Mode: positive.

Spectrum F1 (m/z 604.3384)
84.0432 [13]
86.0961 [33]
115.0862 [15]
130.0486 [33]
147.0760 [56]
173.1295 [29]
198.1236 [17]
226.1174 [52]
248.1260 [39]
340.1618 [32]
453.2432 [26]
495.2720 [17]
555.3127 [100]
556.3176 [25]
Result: By mass alone: 115.0862 C5H11N2O+, 86.0961 C5H12N+. Often a marker: 86.0961 (leucine or isoleucine immonium); isomers are possible. Eluted at 2.6 min.

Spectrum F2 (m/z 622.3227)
116.0716 [15]
120.0787 [14]
136.0752 [32] = C8H10NO+
217.1333 [55] = C13H17N2O+
218.1386 [8]
229.1541 [9] = C11H21N2O3+
245.1272 [56] = C14H17N2O2+
246.1322 [13]
263.1388 [25] = C14H19N2O3+
360.1917 [100] = C19H26N3O4+
361.1960 [29]
479.2626 [8] = C27H35N4O4+
507.2551 [10] = C28H35N4O5+
523.2531 [8] = C28H35N4O6+ (loss of C5H9NO)
Result: [M+H]+ of C33H43N5O7; a weak lead is CC(C)C(NC(=O)C(N)Cc1ccc(O)cc1)C(=O)N1CCCC1C(=O)NC(Cc1ccccc1)C(=O)N1CCCC1C(=O)O or something close to it. Eluted at 2.7 min.
Possible structures for C33H43N5O7 [M+H]+ (probability): CC(C)C(NC(=O)C(N)Cc1ccc(O)cc1)C(=O)N1CCCC1C(=O)NC(Cc1ccccc1)C(=O)N1CCCC1C(=O)O 41%; CC(C)C(N)C(=O)NC(Cc1ccc(O)cc1)C(=O)N1CCCC1C(=O)NC(Cc1ccccc1)C(=O)N1CCCC1C(=O)O (in silico) 8%; other 51%

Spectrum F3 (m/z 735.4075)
136.0757 [49] = C8H10NO+
183.1499 [15] = C10H19N2O+
185.1637 [59] = C10H21N2O+
213.1234 [43] = C10H17N2O3+
213.1652 [19]
217.1341 [45] = C13H17N2O+
233.1240 [15] = C8H17N4O4+
245.1291 [47] = C14H17N2O2+
263.1375 [21] = C14H19N2O3+
360.1931 [100]
361.1976 [17]
523.2590 [29]
620.3391 [31] = C34H46N5O6+
735.4142 [31] = precursor
Result: [M+H]+ of C39H54N6O8; a weak lead is CC(C)CC(N)C(=O)NC(C(=O)NC(Cc1ccc(O)cc1)C(=O)N1CCCC1C(=O)NC(Cc1ccccc1)C(=O)N1CCCC1C(=O)O)C(C)C or something close to it. Class: Polypeptides. Eluted at 2.8 min.
Possible structures for C39H54N6O8 [M+H]+ (probability): CC(C)CC(N)C(=O)NC(C(=O)NC(Cc1ccc(O)cc1)C(=O)N1CCCC1C(=O)NC(Cc1ccccc1)C(=O)N1CCCC1C(=O)O)C(C)C 38%; CCC(C)C(NC(=O)C(N)C(C)C)C(=O)NC(Cc1ccc(O)cc1)C(=O)N1CCCC1C(=O)NC(Cc1ccccc1)C(=O)N1CCCC1C(=O)O (in silico) 3%; other 59%

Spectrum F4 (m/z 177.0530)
100.9594 [12]
121.0283 [14] = C7H5O2+ (loss of C3H4O)
149.0229 [100] = C8H5O3+ (loss of C2H4)
149.1519 [4]
150.0298 [17] = C8H6O3+•
153.9326 [8]
158.0190 [9]
Result: Tentatively Monoethyl phthalate, CCOC(=O)c1ccccc1C(=O)O (C10H10O4, [M+H-H2O]+). Class: Benzene and substituted derivatives. Eluted at 3.5 min.
Possible structures for C10H10O4 [M+H-H2O]+ (probability): Monoethyl phthalate, CCOC(=O)c1ccccc1C(=O)O 58%; other 42%

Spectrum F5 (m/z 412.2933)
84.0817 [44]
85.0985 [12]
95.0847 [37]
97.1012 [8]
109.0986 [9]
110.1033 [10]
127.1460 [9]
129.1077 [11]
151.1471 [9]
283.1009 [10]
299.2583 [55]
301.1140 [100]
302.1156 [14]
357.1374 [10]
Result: By mass alone: 97.1012 C7H13+, 95.0847 C7H11+, 84.0817 C5H10N+. Often a marker: 84.0817 (lysine or pipecolate immonium); isomers are possible. Eluted at 6.9 min.

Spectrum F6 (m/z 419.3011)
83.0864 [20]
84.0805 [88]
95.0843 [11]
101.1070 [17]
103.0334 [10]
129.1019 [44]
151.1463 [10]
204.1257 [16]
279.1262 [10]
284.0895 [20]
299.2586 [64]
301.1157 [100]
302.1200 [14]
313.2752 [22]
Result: By mass alone: 101.1070 C5H13N2+, 84.0805 C5H10N+, 83.0864 C6H11+. Often a marker: 84.0805 (lysine or pipecolate immonium); isomers are possible. Eluted at 7.3 min.

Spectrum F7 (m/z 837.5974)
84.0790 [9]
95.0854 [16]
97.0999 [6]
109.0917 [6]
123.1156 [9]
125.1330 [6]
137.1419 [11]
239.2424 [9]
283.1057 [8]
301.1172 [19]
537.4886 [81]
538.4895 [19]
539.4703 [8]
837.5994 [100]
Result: By mass alone: 125.1330 C9H17+, 97.0999 C7H13+, 95.0854 C7H11+. Eluted at 7.4 min.

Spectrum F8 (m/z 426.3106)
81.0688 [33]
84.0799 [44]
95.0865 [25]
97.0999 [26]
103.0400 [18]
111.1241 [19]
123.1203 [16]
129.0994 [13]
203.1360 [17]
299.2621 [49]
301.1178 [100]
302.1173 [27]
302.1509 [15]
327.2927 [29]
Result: By mass alone: 97.0999 C7H13+, 95.0865 C7H11+, 84.0799 C5H10N+. Often a marker: 84.0799 (lysine or pipecolate immonium); isomers are possible. Eluted at 7.6 min.

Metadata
Study organism: Homo sapiens
Mass spectrometer: maXis
Sample metadata: method: C18 reverse phase, positive ESI, maXis Impact HD; setting: aerobic; material: culture supernatant; medium: brain heart infusion broth; extract: SPE, 100% methanol elution
Dataset: HMP cultures full set
Keywords: bacteria, cultures, gut
